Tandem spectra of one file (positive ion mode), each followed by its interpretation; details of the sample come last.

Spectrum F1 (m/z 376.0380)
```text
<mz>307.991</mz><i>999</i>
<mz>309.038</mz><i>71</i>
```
Tentative composition C15H17Cl3N3O2+. This scan alone may not settle the call. Much of the strong signal is not assigned to this ion. Eluted at 477 s. CE 35.

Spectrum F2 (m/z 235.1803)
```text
<mz>86.098</mz><i>999</i> C5H12N+
<mz>87.160</mz><i>52</i>
```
Tentative composition C14H23N2O+. Eluted at 487 s. CE 35.

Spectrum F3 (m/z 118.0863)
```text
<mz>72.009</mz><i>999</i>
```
Tentative composition C5H12NO2+. This scan alone may not settle the call. Much of the strong signal is not assigned to this ion. Eluted at 501 s. CE 35.

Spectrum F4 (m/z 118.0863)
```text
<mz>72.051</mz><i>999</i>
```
Tentative composition C5H12NO2+. This scan alone may not settle the call. Much of the strong signal is not assigned to this ion. Eluted at 508 s. CE 35.

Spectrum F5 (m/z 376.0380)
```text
<mz>308.001</mz><i>999</i> C12H13Cl3NO2+ (C3H4N2 lost)
<mz>309.006</mz><i>55</i>
```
[M+H]+ of C15H16Cl3N3O2, probably Prochloraz, CCCN(CCOc1c(Cl)cc(Cl)cc1Cl)C(=O)n1ccnc1. This scan alone may not settle the call. Eluted at 482 s. CE 35.
Chance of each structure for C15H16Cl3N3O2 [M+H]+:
  Prochloraz, CCCN(CCOc1c(Cl)cc(Cl)cc1Cl)C(=O)n1ccnc1 83%
  other 17%

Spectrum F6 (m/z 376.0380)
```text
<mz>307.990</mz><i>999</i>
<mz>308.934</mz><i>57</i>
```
[M+H]+ of C15H16Cl3N3O2, probably Prochloraz, CCCN(CCOc1c(Cl)cc(Cl)cc1Cl)C(=O)n1ccnc1. This scan alone may not settle the call. Eluted at 469 s. CE 35.
Chance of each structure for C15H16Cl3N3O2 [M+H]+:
  Prochloraz, CCCN(CCOc1c(Cl)cc(Cl)cc1Cl)C(=O)n1ccnc1 83%
  other 17%

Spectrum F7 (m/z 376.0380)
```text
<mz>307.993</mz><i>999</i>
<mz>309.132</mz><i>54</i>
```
Composition C15H17Cl3N3O2+; not identified further. This scan alone may not settle the call. Much of the strong signal is not assigned to this ion. Eluted at 501 s. CE 35.

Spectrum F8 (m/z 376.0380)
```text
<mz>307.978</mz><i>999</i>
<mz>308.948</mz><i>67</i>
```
Tentative composition C15H17Cl3N3O2+. This scan alone may not settle the call. Eluted at 484 s. CE 35.

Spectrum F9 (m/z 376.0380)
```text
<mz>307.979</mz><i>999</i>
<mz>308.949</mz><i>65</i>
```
Composition C15H17Cl3N3O2+; not identified further. This scan alone may not settle the call. Eluted at 511 s. CE 35.

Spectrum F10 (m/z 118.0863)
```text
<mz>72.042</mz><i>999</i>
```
Tentative composition C5H12NO2+. Much of the strong signal is not assigned to this ion. Eluted at 503 s. CE 35.

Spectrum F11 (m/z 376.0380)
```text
<mz>308.010</mz><i>999</i> C11H13Cl3N3O+ (C4H4O lost)
<mz>309.122</mz><i>67</i>
```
[M+H]+ of C15H16Cl3N3O2, probably Prochloraz, CCCN(CCOc1c(Cl)cc(Cl)cc1Cl)C(=O)n1ccnc1. This scan alone may not settle the call. Eluted at 498 s. CE 35.
Chance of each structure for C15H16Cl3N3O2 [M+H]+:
  Prochloraz, CCCN(CCOc1c(Cl)cc(Cl)cc1Cl)C(=O)n1ccnc1 79%
  other 21%

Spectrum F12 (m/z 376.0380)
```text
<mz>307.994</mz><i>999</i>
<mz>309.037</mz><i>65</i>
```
Tentative composition C15H17Cl3N3O2+. This scan alone may not settle the call. Much of the strong signal is not assigned to this ion. Eluted at 487 s. CE 35.

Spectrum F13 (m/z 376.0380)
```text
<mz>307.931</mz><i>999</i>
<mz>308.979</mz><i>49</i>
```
Composition C15H17Cl3N3O2+; not identified further. This scan alone may not settle the call. Much of the strong signal is not assigned to this ion. Eluted at 494 s. CE 35.

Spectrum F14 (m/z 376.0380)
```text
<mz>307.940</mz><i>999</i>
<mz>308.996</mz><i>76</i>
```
Tentative composition C15H17Cl3N3O2+. This scan alone may not settle the call. Much of the strong signal is not assigned to this ion. Eluted at 475 s. CE 35.

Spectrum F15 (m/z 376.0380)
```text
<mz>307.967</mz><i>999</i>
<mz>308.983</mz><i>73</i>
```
[M+H]+ of C15H16Cl3N3O2, probably Prochloraz, CCCN(CCOc1c(Cl)cc(Cl)cc1Cl)C(=O)n1ccnc1. This scan alone may not settle the call. Eluted at 479 s. CE 35.
Chance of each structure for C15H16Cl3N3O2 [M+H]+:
  Prochloraz, CCCN(CCOc1c(Cl)cc(Cl)cc1Cl)C(=O)n1ccnc1 83%
  other 17%

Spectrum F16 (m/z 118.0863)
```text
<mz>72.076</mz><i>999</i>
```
Tentative composition C5H12NO2+. This scan alone may not settle the call. Much of the strong signal is not assigned to this ion. Eluted at 506 s. CE 35.

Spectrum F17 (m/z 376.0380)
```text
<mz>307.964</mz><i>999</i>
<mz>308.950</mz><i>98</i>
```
Composition C15H17Cl3N3O2+; not identified further. This scan alone may not settle the call. Much of the strong signal is not assigned to this ion. Eluted at 489 s. CE 35.

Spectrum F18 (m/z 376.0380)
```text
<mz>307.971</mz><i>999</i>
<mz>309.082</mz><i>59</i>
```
Tentative composition C15H17Cl3N3O2+. This scan alone may not settle the call. Much of the strong signal is not assigned to this ion. Eluted at 474 s. CE 35.

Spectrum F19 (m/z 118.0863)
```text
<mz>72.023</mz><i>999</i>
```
Tentative composition C5H12NO2+. This scan alone may not settle the call. Much of the strong signal is not assigned to this ion. Eluted at 504 s. CE 35.

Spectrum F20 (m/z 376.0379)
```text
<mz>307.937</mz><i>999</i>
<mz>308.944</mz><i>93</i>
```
Tentative composition C15H17Cl3N3O2+. This scan alone may not settle the call. Much of the strong signal is not assigned to this ion. Eluted at 467 s. CE 35.

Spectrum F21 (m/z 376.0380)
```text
<mz>308.002</mz><i>999</i> C12H13Cl3NO2+ (C3H4N2 lost)
<mz>309.072</mz><i>56</i>
```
[M+H]+ of C15H16Cl3N3O2, probably Prochloraz, CCCN(CCOc1c(Cl)cc(Cl)cc1Cl)C(=O)n1ccnc1. Eluted at 491 s. CE 35.
Chance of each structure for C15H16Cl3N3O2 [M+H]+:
  Prochloraz, CCCN(CCOc1c(Cl)cc(Cl)cc1Cl)C(=O)n1ccnc1 89%
  other 11%

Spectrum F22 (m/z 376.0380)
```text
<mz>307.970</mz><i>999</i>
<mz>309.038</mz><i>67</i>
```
Tentative composition C15H17Cl3N3O2+. This scan alone may not settle the call. Much of the strong signal is not assigned to this ion. Eluted at 472 s. CE 35.

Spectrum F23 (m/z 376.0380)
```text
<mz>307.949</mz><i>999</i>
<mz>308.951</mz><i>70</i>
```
Tentative composition C15H17Cl3N3O2+. This scan alone may not settle the call. Much of the strong signal is not assigned to this ion. Eluted at 486 s. CE 35.

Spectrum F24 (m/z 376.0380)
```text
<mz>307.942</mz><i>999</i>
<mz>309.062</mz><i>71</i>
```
Tentative composition C15H17Cl3N3O2+. Much of the strong signal is not assigned to this ion. Eluted at 499 s. CE 35.

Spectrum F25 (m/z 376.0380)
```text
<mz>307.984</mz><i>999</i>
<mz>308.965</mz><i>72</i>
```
Tentative composition C15H17Cl3N3O2+. This scan alone may not settle the call. Much of the strong signal is not assigned to this ion. Eluted at 481 s. CE 35.

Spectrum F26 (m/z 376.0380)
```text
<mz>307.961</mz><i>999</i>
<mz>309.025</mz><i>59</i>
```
Tentative composition C15H17Cl3N3O2+. This scan alone may not settle the call. Much of the strong signal is not assigned to this ion. Eluted at 470 s. CE 35.

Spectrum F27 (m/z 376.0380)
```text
<mz>307.974</mz><i>999</i> C10H9Cl3N3O2+ (C5H8 lost)
<mz>309.001</mz><i>73</i>
```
[M+H]+ of C15H16Cl3N3O2, probably Prochloraz, CCCN(CCOc1c(Cl)cc(Cl)cc1Cl)C(=O)n1ccnc1. This scan alone may not settle the call. Eluted at 503 s. CE 35.
Chance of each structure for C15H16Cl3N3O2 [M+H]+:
  Prochloraz, CCCN(CCOc1c(Cl)cc(Cl)cc1Cl)C(=O)n1ccnc1 83%
  other 17%

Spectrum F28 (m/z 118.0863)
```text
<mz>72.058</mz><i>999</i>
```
Tentative composition C5H12NO2+. This scan alone may not settle the call. Eluted at 509 s. CE 35.

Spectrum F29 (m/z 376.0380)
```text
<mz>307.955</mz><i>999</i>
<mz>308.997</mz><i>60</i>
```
Composition C15H17Cl3N3O2+; not identified further. This scan alone may not settle the call. Much of the strong signal is not assigned to this ion. Eluted at 493 s. CE 35.

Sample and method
Species named by the depositors: Cucurbita maxima
Acquired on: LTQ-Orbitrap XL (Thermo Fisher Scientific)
Sample: organism: Cucurbita maxima; isolate: KDRI2022_SE67_CM0001; tissue: fruit; treatment: raw
Study: LC-MS analysis of boiled squash
Accession: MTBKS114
